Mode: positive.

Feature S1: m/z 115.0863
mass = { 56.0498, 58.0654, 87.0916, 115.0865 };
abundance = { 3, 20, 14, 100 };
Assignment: [M+H]+ of C5H10N2O; best candidate, uncertain: 1,3-Dimethyl-2-imidazolidinone, CN1CCN(C)C1=O. Estimated probability 0.68. Retention time: 135 s.
Assigned peaks: m/z 115.0865 C5H11N2O+ precursor; m/z 87.0916 C4H11N2+ (loss of CO); m/z 58.0654 C3H8N+ (loss of C2H3NO); m/z 56.0498 C3H6N+ (loss of C2H5NO)
Possible structures for C5H10N2O [M+H]+ (probability): 1,3-Dimethyl-2-imidazolidinone, CN1CCN(C)C1=O, p=68%; 1-methylpiperazin-2-one, CN1CCNCC1=O, p=7%; something else, p=25%

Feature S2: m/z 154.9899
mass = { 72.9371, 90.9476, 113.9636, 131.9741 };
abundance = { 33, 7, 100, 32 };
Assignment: Reads as inorganic or metal-containing ion. Estimated probability 0.80. Retention time: 135 s.

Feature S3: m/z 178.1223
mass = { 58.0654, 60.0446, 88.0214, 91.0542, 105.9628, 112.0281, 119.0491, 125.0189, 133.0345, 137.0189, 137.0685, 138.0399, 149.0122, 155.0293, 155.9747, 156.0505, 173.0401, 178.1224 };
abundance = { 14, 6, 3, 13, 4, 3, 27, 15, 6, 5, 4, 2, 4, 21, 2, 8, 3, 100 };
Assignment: Tentative composition C11H16NO+. Retention time: 136 s.

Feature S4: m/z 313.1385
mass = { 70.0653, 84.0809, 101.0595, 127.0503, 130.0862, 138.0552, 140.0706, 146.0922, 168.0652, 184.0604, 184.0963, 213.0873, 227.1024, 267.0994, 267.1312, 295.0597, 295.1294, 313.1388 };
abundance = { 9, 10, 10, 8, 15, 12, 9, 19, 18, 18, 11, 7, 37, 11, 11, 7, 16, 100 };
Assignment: Tentative composition C14H21N2O6+. Estimated probability 0.67. Retention time: 136 s.
Assigned peaks: m/z 313.1388 C14H21N2O6+ precursor; m/z 295.1294 C14H19N2O5+ (loss of H2O); m/z 227.1024 C10H15N2O4+ (loss of C4H6O2); m/z 213.0873 C9H13N2O4+; m/z 184.0963 C9H14NO3+; m/z 184.0604 C8H10NO4+; m/z 168.0652 C8H10NO3+; m/z 140.0706 C7H10NO2+; m/z 138.0552 C7H8NO2+; m/z 130.0862 C6H12NO2+; m/z 127.0503 C5H7N2O2+; m/z 101.0595 C5H9O2+; m/z 84.0809 C5H10N+; m/z 70.0653 C4H8N+

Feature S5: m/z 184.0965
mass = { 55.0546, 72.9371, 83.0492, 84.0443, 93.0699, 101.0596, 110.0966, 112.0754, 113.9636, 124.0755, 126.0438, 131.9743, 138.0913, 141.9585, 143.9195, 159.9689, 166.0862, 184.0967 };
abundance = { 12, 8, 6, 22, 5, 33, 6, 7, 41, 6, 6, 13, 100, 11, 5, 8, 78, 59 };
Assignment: Tentative composition C9H14NO3+. Estimated probability 0.63. Retention time: 137 s.
Assigned peaks: m/z 184.0967 C9H14NO3+ precursor; m/z 166.0862 C9H12NO2+ (loss of H2O); m/z 138.0913 C8H12NO+ (loss of CH2O2); m/z 124.0755 C7H10NO+ (loss of C2H4O2); m/z 112.0754 C6H10NO+ (loss of C3H4O2); m/z 110.0966 C7H12N+ (loss of C2H2O3); m/z 101.0596 C5H9O2+ (loss of C4H5NO); m/z 93.0699 C7H9+ (loss of C2H5NO3); m/z 84.0443 C4H6NO+; m/z 83.0492 C5H7O+; m/z 55.0546 C4H7+

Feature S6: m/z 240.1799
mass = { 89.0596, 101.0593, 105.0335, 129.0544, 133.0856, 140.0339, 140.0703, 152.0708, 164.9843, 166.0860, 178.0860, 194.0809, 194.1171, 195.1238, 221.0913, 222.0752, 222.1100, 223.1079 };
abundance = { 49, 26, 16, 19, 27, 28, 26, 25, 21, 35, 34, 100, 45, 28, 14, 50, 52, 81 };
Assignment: Ion formula C10H26NO5+; adduct and structure open. A better scan would help confirm this. Some main peaks are unassigned, so the spectrum may be mixed. Retention time: 137 s.

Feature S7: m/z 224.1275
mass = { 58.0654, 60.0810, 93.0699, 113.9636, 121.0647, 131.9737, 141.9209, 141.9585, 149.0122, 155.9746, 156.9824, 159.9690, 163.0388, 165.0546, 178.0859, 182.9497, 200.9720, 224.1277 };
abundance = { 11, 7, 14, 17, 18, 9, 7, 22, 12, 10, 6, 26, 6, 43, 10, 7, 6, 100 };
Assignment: Ion formula C12H18NO3+; adduct and structure open. Retention time: 138 s.

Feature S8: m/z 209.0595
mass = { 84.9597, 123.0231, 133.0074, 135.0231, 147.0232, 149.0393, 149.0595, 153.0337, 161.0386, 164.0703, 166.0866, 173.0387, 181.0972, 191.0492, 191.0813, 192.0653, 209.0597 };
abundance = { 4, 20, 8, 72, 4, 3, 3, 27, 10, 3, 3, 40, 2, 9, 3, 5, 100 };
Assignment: Likely calcium adduct ion: CaC8H13N2O2+. A better scan would help confirm this. Estimated probability 0.80. Retention time: 138 s.

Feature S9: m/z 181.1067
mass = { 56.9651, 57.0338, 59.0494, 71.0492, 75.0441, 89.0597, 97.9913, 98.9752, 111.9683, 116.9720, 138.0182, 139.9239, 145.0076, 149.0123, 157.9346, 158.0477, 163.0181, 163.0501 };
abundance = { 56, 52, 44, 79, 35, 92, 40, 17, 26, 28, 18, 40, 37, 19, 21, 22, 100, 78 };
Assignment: Ion C7H17O5+, likely [M+H]+ of C7H16O5; structure open. Retention time: 140 s.

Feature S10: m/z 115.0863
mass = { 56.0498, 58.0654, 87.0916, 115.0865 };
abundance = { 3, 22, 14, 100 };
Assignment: [M+H]+ of C5H10N2O; best candidate, uncertain: 1,3-Dimethyl-2-imidazolidinone, CN1CCN(C)C1=O. Estimated probability 0.68. Retention time: 141 s.
Assigned peaks: m/z 115.0865 C5H11N2O+ precursor; m/z 87.0916 C4H11N2+ (loss of CO); m/z 58.0654 C3H8N+ (loss of C2H3NO); m/z 56.0498 C3H6N+ (loss of C2H5NO)
Possible structures for C5H10N2O [M+H]+ (probability): 1,3-Dimethyl-2-imidazolidinone, CN1CCN(C)C1=O, p=68%; 1-methylpiperazin-2-one, CN1CCNCC1=O, p=7%; something else, p=25%

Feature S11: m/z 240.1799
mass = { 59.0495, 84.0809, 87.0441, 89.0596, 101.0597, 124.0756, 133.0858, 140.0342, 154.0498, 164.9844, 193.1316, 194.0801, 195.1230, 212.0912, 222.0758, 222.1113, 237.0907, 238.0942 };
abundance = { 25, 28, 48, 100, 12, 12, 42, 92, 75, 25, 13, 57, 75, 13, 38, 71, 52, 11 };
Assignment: Ion formula C10H26NO5+; adduct and structure open. A better scan would help confirm this. Retention time: 143 s.

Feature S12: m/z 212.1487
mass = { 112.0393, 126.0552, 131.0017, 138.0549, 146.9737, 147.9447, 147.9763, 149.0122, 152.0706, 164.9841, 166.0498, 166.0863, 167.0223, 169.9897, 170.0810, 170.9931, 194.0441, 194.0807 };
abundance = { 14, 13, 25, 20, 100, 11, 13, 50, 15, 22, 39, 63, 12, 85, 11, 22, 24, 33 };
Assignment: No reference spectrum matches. No formula scored well. Retention time: 143 s.

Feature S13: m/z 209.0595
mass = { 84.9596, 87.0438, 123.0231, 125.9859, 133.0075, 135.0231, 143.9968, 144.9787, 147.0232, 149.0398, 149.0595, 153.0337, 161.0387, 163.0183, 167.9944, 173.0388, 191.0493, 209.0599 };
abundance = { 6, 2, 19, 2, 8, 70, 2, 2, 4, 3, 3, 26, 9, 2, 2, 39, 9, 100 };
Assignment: Likely calcium adduct ion: CaC8H13N2O2+. A better scan would help confirm this. Estimated probability 0.79. Retention time: 144 s.

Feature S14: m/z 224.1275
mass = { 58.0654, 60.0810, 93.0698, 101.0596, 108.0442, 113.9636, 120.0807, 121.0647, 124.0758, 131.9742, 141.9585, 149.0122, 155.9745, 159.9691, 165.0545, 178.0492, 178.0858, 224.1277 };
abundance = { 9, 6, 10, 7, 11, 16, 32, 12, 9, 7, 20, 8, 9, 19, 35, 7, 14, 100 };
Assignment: Tentative composition C12H18NO3+. Estimated probability 0.59. Retention time: 144 s.
Assigned peaks: m/z 224.1277 C12H18NO3+ precursor; m/z 178.0858 C10H12NO2+ (loss of C2H6O); m/z 165.0545 C9H9O3+ (loss of C3H9N); m/z 124.0758 C7H10NO+; m/z 121.0647 C8H9O+; m/z 120.0807 C8H10N+; m/z 108.0442 C6H6NO+; m/z 101.0596 C5H9O2+; m/z 93.0698 C7H9+; m/z 60.0810 C3H10N+; m/z 58.0654 C3H8N+

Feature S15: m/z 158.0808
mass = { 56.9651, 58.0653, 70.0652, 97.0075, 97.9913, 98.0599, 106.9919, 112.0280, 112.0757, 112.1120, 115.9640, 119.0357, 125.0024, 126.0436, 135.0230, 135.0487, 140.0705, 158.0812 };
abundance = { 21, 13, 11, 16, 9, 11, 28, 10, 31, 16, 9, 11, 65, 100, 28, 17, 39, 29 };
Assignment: Tentative composition C7H12NO3+. A better scan would help confirm this. Some main peaks are unassigned, so the spectrum may be mixed. Retention time: 145 s.

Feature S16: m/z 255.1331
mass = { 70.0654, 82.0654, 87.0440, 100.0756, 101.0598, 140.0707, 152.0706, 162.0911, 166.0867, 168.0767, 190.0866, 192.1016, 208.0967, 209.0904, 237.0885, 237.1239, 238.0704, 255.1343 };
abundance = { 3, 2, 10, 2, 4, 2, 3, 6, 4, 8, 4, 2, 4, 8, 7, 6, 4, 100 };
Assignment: [M+H]+ of C12H18N2O4; best candidate, uncertain: pyrraline, NC(CCCCn1c(C=O)ccc1CO)C(=O)O. A better scan would help confirm this. Estimated probability 0.59. Retention time: 145 s.
Assigned peaks: m/z 255.1343 C12H19N2O4+ precursor; m/z 237.1239 C12H17N2O3+ (loss of H2O); m/z 208.0967 C11H14NO3+ (loss of CH5NO); m/z 192.1016 C11H14NO2+ (loss of CH5NO2); m/z 190.0866 C11H12NO2+ (loss of CH7NO2); m/z 166.0867 C9H12NO2+ (loss of C3H7NO2); m/z 162.0911 C10H12NO+ (loss of C2H7NO3); m/z 152.0706 C8H10NO2+; m/z 140.0707 C7H10NO2+; m/z 101.0598 C5H9O2+; m/z 100.0756 C5H10NO+; m/z 87.0440 C4H7O2+; m/z 82.0654 C5H8N+; m/z 70.0654 C4H8N+
Possible structures for C12H18N2O4 [M+H]+ (probability): pyrraline, NC(CCCCn1c(C=O)ccc1CO)C(=O)O, p=59%; NC(CCCCc1cc(CO)[nH]c1C=O)C(=O)O, p=3%; something else, p=38%

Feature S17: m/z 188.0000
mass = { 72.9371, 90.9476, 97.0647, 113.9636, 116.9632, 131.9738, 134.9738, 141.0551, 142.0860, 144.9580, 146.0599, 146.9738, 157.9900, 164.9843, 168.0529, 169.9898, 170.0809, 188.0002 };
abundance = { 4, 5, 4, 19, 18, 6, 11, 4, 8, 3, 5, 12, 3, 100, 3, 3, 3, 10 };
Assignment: Reads as inorganic or metal-containing ion. Estimated probability 0.80. Retention time: 146 s.

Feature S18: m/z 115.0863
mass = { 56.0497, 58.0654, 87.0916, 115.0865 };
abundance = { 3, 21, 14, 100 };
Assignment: [M+H]+ of C5H10N2O; best candidate, uncertain: 1,3-Dimethyl-2-imidazolidinone, CN1CCN(C)C1=O. Estimated probability 0.68. Retention time: 146 s.
Assigned peaks: m/z 115.0865 C5H11N2O+ precursor; m/z 87.0916 C4H11N2+ (loss of CO); m/z 58.0654 C3H8N+ (loss of C2H3NO); m/z 56.0497 C3H6N+ (loss of C2H5NO)
Possible structures for C5H10N2O [M+H]+ (probability): 1,3-Dimethyl-2-imidazolidinone, CN1CCN(C)C1=O, p=68%; 1-methylpiperazin-2-one, CN1CCNCC1=O, p=7%; something else, p=25%

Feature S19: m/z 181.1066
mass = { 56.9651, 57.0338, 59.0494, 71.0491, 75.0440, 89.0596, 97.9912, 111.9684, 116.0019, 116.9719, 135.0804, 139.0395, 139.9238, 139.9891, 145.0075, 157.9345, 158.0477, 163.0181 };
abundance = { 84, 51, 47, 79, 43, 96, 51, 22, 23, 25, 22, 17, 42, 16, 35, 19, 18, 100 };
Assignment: Ion C7H17O5+, likely [M+H]+ of C7H16O5; structure open. Some main peaks are unassigned, so the spectrum may be mixed. Retention time: 146 s.

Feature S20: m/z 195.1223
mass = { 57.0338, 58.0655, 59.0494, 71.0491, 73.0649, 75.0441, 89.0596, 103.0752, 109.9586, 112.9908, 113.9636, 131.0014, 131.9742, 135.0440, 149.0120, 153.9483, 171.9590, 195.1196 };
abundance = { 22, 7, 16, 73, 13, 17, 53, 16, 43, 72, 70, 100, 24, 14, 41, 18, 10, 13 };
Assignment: Tentative composition C8H19O5+. Some main peaks are unassigned, so the spectrum may be mixed. Retention time: 147 s.

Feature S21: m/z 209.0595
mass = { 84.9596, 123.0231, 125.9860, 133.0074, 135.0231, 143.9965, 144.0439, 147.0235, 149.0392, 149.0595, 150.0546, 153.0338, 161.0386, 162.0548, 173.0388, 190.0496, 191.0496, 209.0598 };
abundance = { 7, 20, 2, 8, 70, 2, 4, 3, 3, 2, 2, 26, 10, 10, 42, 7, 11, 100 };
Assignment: Likely calcium adduct ion: CaC8H13N2O2+. Estimated probability 0.83. Retention time: 149 s.

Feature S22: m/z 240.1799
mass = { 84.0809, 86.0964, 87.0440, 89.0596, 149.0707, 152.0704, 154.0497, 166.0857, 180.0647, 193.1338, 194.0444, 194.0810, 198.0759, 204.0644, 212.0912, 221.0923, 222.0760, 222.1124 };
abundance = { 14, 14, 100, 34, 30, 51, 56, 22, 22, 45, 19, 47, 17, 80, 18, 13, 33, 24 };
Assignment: Tentative composition C10H26NO5+. A better scan would help confirm this. Retention time: 149 s.

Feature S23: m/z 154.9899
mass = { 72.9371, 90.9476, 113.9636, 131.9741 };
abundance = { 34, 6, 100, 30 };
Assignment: Reads as inorganic or metal-containing ion. Estimated probability 0.80. Retention time: 151 s.

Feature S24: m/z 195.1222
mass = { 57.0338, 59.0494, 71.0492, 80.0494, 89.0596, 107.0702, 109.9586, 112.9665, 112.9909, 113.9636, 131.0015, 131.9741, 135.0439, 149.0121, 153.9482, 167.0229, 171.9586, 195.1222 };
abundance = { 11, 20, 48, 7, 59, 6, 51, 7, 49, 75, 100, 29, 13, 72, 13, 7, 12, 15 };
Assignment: Tentative composition C8H19O5+. Some main peaks are unassigned, so the spectrum may be mixed. Retention time: 152 s.

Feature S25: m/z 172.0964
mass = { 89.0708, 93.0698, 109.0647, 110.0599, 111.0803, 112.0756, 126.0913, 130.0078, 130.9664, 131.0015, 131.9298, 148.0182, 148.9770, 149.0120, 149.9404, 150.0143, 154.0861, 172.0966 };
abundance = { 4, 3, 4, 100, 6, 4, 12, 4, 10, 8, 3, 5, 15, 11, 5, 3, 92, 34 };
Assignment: Ion C8H14NO3+, likely [M+H]+ of C8H13NO3; structure open. Estimated probability 0.78. Retention time: 152 s.
Assigned peaks: m/z 172.0966 C8H14NO3+ precursor; m/z 154.0861 C8H12NO2+ (loss of H2O); m/z 126.0913 C7H12NO+ (loss of CH2O2); m/z 111.0803 C7H11O+ (loss of CH3NO2); m/z 110.0599 C6H8NO+ (loss of C2H6O2)

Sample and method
Organism: Capra hircus
Instrument: Q Exactive
Material: feces
Method: LC-MS/MS, Q Exactive, DDA
Extract: 50% methanol
Title: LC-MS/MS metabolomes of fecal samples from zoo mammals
